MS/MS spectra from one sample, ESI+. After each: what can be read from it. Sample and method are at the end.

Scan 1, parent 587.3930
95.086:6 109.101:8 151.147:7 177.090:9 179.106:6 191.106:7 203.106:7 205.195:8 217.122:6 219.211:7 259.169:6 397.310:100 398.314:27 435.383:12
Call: Ion C35H55O7+, likely [M+H]+ of C35H54O7; structure open. Confidence 0.85. RT 15.3 min.

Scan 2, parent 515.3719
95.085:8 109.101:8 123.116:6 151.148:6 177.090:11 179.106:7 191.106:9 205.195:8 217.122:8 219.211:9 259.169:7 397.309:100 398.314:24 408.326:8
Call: Tentatively CCC(O)CC(=O)OC1CC2C3(C)CCCC(C)(CC)C3CCC2(C)C2CCC3=C(C(=O)OC3C)C12C or a related isomer (C32H50O5, [M+H]+). Class: Prenol lipids. Confidence 0.51. RT 15.4 min.
Candidates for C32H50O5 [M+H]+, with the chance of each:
CCC(O)CC(=O)OC1CC2C3(C)CCCC(C)(CC)C3CCC2(C)C2CCC3=C(C(=O)OC3C)C12C: 0.26
none of these: 0.74

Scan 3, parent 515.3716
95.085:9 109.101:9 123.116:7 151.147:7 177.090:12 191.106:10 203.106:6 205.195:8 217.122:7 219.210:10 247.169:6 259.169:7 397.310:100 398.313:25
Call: Tentatively CCC(O)CC(=O)OC1CC2C3(C)CCCC(C)(CC)C3CCC2(C)C2CCC3=C(C(=O)OC3C)C12C or a related isomer (C32H50O5, [M+H]+). Confidence 0.51. RT 15.4 min.
Candidates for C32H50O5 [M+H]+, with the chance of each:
CCC(O)CC(=O)OC1CC2C3(C)CCCC(C)(CC)C3CCC2(C)C2CCC3=C(C(=O)OC3C)C12C: 0.26
none of these: 0.74

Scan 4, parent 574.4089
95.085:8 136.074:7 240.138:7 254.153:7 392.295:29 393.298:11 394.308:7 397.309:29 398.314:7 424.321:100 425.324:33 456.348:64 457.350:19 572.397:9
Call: Ion C34H56NO6+, likely [M+H]+ of C34H55NO6; structure open. Confidence 0.78. RT 15.4 min.

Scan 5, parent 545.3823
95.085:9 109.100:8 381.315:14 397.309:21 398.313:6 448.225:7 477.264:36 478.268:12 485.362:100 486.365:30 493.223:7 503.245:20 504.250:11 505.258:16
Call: Precursor loses C2H4O2 to 485.362. Best ion formula, uncertain: C33H53O6+. Confidence 0.51. RT 15.4 min.

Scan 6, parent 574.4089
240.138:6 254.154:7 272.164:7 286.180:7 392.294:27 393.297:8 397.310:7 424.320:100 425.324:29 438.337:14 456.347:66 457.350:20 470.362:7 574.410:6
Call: Ion C34H56NO6+, likely [M+H]+ of C34H55NO6; structure open. Confidence 0.79. RT 15.4 min.

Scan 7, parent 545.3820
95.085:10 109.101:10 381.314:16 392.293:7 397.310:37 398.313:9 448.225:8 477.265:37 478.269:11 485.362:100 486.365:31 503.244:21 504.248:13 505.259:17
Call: Precursor loses C2H4O2 to 485.362. Best ion formula, uncertain: C33H53O6+. Confidence 0.51. RT 15.4 min.

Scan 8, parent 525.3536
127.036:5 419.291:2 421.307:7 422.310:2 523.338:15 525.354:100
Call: Best ion formula, uncertain: C33H49O5+. This ion alone may not settle the call. RT 15.5 min.

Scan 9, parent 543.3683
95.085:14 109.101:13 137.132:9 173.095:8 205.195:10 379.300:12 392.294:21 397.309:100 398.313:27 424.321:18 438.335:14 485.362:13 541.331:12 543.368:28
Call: Precursor loses C6H10O4 to 397.309. Ion C33H51O6+, likely [M+H]+ of C33H50O6; structure open. Confidence 0.81. RT 15.5 min.

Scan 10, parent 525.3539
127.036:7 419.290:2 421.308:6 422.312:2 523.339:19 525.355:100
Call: Best ion formula, uncertain: C31H50NaO5+. This ion alone may not settle the call. RT 15.5 min.

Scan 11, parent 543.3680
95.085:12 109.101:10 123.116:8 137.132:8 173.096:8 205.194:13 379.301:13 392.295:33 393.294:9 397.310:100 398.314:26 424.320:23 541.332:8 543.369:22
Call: Precursor loses C6H10O4 to 397.310. Ion C33H51O6+, likely [M+H]+ of C33H50O6; structure open. Confidence 0.81. RT 15.6 min.

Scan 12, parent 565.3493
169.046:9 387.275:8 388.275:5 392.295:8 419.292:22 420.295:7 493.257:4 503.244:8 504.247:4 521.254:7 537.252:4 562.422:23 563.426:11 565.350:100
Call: Precursor loses C6H10O4 to 419.292. The ion is C33H50NaO6+. This ion alone may not settle the call. RT 15.6 min.

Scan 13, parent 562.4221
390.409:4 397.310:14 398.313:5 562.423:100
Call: Best ion formula, uncertain: C32H61KNO4+. This ion alone may not settle the call. Confidence 0.50. RT 15.7 min.

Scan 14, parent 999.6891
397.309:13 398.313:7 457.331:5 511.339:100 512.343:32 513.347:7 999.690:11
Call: Best ion formula, uncertain: C60H96NaO10+. Confidence 0.79. RT 15.7 min.

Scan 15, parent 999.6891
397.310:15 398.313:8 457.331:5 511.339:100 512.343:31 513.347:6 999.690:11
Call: Best ion formula, uncertain: C60H96NaO10+. Confidence 0.79. RT 15.7 min.

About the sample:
Source: Mycale (sponge)
Preparation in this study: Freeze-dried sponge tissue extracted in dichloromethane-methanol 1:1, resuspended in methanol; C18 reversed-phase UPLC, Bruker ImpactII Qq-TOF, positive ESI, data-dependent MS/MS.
Sample: method: C18 reversed phase, positive ESI, Bruker ImpactII Qq-TOF; material: frozen sponge tissue; setting: Solomon Islands; extract: dichloromethane-methanol (1:1)
Title: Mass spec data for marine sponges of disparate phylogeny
Tags: Marine sponge, Natural products
Repository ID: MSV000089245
